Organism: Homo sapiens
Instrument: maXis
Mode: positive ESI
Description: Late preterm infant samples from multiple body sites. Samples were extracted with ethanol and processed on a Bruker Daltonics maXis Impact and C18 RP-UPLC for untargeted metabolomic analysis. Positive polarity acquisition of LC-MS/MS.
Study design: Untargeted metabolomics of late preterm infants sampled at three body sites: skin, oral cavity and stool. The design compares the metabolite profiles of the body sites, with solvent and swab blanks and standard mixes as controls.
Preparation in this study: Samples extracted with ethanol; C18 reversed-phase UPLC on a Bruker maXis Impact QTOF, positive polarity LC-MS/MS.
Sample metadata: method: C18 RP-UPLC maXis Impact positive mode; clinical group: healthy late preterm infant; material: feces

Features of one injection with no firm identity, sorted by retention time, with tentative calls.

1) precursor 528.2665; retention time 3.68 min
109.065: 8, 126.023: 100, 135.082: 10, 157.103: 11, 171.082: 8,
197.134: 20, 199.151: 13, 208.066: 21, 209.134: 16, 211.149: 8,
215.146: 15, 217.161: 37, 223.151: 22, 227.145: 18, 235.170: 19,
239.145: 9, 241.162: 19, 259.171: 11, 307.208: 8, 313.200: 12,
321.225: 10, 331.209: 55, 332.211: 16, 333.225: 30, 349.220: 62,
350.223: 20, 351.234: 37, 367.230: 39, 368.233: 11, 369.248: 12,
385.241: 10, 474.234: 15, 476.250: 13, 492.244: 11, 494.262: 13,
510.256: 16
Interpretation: Losses from the precursor: H2O to 510.256, 2 H2O to 492.244, 3 H2O to 474.234. Candidate ion formulas, none certain: C26H42NO8S+ 0.49. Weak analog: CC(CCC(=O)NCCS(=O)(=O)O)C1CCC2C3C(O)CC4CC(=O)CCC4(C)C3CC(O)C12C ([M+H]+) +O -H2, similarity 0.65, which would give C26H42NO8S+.

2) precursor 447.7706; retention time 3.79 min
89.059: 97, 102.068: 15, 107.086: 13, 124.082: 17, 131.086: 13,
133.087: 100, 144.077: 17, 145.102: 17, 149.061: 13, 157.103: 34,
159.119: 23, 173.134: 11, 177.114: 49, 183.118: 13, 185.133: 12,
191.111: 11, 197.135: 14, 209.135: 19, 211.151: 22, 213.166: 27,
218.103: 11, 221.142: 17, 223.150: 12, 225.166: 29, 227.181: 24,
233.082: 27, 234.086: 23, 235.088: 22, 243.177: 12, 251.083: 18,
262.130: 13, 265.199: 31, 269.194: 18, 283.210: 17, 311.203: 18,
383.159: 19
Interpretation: Small ions: 107.086 C8H11+, 89.059 C4H9O2+.

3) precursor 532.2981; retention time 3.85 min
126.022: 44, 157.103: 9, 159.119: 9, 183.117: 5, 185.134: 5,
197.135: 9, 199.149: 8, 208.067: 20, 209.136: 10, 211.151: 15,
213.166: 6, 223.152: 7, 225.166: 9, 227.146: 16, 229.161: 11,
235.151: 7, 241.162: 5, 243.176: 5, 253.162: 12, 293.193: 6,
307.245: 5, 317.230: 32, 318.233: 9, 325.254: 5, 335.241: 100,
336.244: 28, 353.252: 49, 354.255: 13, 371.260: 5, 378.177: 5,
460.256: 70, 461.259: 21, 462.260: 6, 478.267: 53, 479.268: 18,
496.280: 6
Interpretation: Tentative composition C26H46NO8S+.
Assigned peaks: 478.267 C26H40NO5S+ (loss of 3 H2O) | 460.256 C26H38NO4S+ (loss of H8O4) | 241.162 C14H25OS+ | 227.146 C13H23OS+ | 211.151 C13H23S+ | 209.136 C13H21S+ | 183.117 C14H15+ | 159.119 C9H19S+ | 126.022 C2H8NO3S+

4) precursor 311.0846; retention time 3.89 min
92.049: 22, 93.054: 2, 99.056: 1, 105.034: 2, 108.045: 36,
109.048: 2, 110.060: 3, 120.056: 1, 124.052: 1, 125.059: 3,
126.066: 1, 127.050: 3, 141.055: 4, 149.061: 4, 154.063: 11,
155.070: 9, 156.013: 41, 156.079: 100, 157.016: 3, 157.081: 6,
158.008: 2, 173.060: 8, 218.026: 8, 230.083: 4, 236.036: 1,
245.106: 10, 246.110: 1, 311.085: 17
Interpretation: Tentatively Sulfadimethoxine, COc1cc(NS(=O)(=O)c2ccc(N)cc2)nc(OC)n1 (C12H14N4O4S, [M+H]+). Class: Benzene and substituted derivatives. This scan alone may not settle the call.
Structure candidates for C12H14N4O4S [M+H]+, most likely first: Sulfadimethoxine, COc1cc(NS(=O)(=O)c2ccc(N)cc2)nc(OC)n1 (0.68) | sulphamoprine, COc1cc(OC)nc(NS(=O)(=O)c2ccc(N)cc2)n1 (0.08) | Sulfadoxine, COc1ncnc(NS(=O)(=O)c2ccc(N)cc2)c1OC (0.04) | none of these (0.20)
Assigned peaks: 156.013 C6H6NO2S+ | 155.070 C8H11O3+ | 108.045 C6H6NO+ | 92.049 C6H6N+

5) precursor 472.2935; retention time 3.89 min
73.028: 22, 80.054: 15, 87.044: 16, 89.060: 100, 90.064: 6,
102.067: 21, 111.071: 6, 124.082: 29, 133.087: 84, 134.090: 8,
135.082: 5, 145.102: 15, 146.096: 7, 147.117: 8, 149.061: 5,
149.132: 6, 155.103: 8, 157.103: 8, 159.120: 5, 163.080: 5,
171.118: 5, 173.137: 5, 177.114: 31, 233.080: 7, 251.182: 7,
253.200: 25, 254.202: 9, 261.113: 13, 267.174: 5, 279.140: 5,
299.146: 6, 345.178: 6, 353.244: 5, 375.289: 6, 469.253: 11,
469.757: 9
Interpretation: Tentative composition C24H42NO8+. This scan alone may not settle the call.
Assigned peaks: 299.146 C15H23O6+ | 251.182 C19H23+ | 233.080 C13H13O4+ | 177.114 C8H17O4+ | 171.118 C13H15+ | 149.132 C11H17+ | 149.061 C9H9O2+ | 147.117 C11H15+ | 146.096 C10H12N+ | 145.102 C11H13+ | 135.082 C9H11O+ | 133.087 C6H13O3+ | 89.060 C4H9O2+ | 87.044 C4H7O2+ | 73.028 C3H5O2+

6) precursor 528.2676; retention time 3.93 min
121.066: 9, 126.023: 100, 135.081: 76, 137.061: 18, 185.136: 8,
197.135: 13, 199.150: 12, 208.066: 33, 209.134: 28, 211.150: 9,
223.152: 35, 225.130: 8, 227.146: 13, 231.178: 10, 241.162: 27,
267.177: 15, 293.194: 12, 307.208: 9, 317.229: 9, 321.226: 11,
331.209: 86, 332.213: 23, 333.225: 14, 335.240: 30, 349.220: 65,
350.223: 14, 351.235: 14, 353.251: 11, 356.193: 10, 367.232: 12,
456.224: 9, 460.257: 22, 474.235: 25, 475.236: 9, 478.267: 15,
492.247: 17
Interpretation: Likely formula C26H41NO8S ([M+H]+, ion C26H42NO8S+). Class: Steroids and steroid derivatives.
Assigned peaks: 492.247 C26H38NO6S+ (loss of 2 H2O) | 474.235 C26H36NO5S+ (loss of 3 H2O) | 456.224 C26H34NO4S+ (loss of H8O4) | 241.162 C14H25OS+ | 231.178 C13H27OS+ | 227.146 C13H23OS+ | 225.130 C13H21OS+ | 199.150 C12H23S+ | 197.135 C12H21S+ | 185.136 C11H21S+ | 137.061 C8H9O2+ | 135.081 C9H11O+ | 126.023 C2H8NO3S+ | 121.066 C8H9O+

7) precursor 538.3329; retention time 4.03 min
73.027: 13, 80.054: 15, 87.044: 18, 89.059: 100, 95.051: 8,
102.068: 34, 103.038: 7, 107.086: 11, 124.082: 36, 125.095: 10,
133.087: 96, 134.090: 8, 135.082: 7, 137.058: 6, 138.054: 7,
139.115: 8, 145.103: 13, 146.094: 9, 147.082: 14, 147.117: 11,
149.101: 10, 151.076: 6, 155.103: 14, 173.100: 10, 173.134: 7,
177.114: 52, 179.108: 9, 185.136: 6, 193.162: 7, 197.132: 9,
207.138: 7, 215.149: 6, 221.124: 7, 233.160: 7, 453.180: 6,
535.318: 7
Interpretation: Small ions: 103.038 C4H7O3+, 95.051 C6H7O+, 89.059 C4H9O2+, 87.044 C4H7O2+, 73.027 C3H5O2+.

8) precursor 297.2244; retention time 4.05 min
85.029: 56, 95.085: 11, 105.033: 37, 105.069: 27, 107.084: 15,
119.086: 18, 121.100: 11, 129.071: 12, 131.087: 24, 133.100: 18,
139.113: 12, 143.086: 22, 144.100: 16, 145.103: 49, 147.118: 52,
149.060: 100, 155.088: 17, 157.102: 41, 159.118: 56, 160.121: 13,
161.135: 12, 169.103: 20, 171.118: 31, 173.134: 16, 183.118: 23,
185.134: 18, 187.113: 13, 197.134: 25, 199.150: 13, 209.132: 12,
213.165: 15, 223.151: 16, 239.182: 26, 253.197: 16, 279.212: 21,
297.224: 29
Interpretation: The ion is C21H29O+. Class: Steroids and steroid derivatives. This scan alone may not settle the call.
Structure candidates, most likely first: CC(=O)C1CCC2C3=CC=C4C=CCCC4(C)C3CCC12C as [M+H]+ (0.10) | CC(=O)C1CCC2=C3CC=C4CC(O)CCC4(C)C3CCC21C as [M+H-H2O]+ (0.08) | CC(=O)C1CCC2C3C=CC4=CCCCC4(C)C3CC(O)C12C as [M+H-H2O]+ (0.03) | none of these (0.79)
Assigned peaks: 297.224 C21H29O+ (precursor) | 279.212 C21H27+ (loss of H2O) | 253.197 C19H25+ (loss of C2H4O) | 239.182 C18H23+ (loss of C3H6O) | 213.165 C16H21+ (loss of C5H8O) | 209.132 C16H17+ (loss of C5H12O) | 197.134 C15H17+ | 187.113 C13H15O+ | 185.134 C14H17+ | 183.118 C14H15+ | 173.134 C13H17+ | 171.118 C13H15+ | 169.103 C13H13+ | 159.118 C12H15+ | 157.102 C12H13+ | 147.118 C11H15+ | 145.103 C11H13+ | 143.086 C11H11+ | 139.113 C9H15O+ | 133.100 C10H13+ | 131.087 C10H11+ | 129.071 C10H9+ | 121.100 C9H13+ | 119.086 C9H11+ | 107.084 C8H11+ | 105.069 C8H9+ | 105.033 C7H5O+ | 95.085 C7H11+
